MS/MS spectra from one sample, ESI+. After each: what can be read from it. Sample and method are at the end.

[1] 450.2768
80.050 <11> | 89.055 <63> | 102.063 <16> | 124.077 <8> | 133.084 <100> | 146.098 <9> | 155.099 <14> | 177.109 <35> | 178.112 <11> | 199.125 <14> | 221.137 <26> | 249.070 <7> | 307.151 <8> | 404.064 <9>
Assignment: Fragments with one fitting formula: 80.050 C5H6N+. RT = 2.9 min

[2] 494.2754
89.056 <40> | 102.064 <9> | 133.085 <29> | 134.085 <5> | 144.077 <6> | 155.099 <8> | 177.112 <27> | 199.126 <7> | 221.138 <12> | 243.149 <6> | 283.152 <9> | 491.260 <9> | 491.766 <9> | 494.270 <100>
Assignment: Tentative composition C26H40NO8+. Another ion of the same compound would help confirm this. RT = 2.9 min.
Peaks: 133.085 = C6H13O3+; 177.112 = C8H17O4+; 221.138 = C10H21O5+; 283.152 = C15H23O5+; 494.270 = C26H40NO8+ precursor

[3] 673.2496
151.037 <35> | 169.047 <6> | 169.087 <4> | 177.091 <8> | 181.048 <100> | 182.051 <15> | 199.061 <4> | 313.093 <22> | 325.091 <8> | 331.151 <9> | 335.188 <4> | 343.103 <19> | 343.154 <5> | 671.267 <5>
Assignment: Ion C34H41O14+, likely [M+H]+ of C34H40O14; structure open. RT = 3.0 min.
Peaks: 151.037 = C8H7O3+; 169.087 = C9H13O3+; 177.091 = C11H13O2+; 181.048 = C9H9O4+; 199.061 = C9H11O5+; 313.093 = C14H17O8+; 325.091 = C15H17O8+; 331.151 = C19H23O5+; 343.103 = C15H19O9+; 343.154 = C20H23O5+

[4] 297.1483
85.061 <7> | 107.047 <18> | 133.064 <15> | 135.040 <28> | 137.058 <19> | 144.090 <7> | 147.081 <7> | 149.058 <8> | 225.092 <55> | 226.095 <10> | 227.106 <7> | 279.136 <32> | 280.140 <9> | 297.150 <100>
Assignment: Tentative composition C19H21O3+. RT = 3.1 min.
Peaks: 107.047 = C7H7O+; 133.064 = C9H9O+; 137.058 = C8H9O2+; 147.081 = C10H11O+; 149.058 = C9H9O2+; 225.092 = C15H13O2+; 227.106 = C15H15O2+; 279.136 = C19H19O2+; 297.150 = C19H21O3+ precursor

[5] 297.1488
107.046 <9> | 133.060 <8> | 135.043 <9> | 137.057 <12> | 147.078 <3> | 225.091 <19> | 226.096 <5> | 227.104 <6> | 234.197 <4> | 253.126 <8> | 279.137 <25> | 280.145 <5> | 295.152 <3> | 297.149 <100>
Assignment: Tentative composition C19H21O3+. RT = 3.1 min.
Peaks: 135.043 = C8H7O2+; 147.078 = C10H11O+; 225.091 = C15H13O2+; 227.104 = C15H15O2+; 279.137 = C19H19O2+; 297.149 = C19H21O3+ precursor
Ranked candidates for C19H20O3 [M+H]+: Cryptotanshinone, CC1COC2=C1C(=O)C(=O)c1c2ccc2c1CCCC2(C)C, p=0.07; CC1Oc2cc(O)ccc2C2=C1C1=CCCC(=O)C1(C)CC2, p=0.05; not listed, p=0.88

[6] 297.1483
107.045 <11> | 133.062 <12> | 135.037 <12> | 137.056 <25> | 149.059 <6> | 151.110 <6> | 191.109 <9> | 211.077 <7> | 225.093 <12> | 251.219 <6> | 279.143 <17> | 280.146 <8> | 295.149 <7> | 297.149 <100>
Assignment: Tentative composition C19H21O3+. RT = 3.1 min

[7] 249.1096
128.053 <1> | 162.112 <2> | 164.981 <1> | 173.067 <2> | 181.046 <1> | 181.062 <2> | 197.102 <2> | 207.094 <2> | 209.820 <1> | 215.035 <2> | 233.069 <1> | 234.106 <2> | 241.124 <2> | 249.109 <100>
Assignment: Tentative composition C12H18NaO4+. Another ion of the same compound would help confirm this. RT = 3.1 min

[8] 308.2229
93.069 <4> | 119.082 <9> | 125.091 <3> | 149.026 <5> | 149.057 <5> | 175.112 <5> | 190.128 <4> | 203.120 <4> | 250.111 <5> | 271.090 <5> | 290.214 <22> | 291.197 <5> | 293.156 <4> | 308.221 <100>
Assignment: Tentative composition C18H30NO3+. A better scan would help confirm this. RT = 3.2 min

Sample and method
Sample origin: Homo sapiens
Mass spectrometer: maXis
This injection: clinical group: healthy; material: skin
Data set: DrugMetabolism
Repository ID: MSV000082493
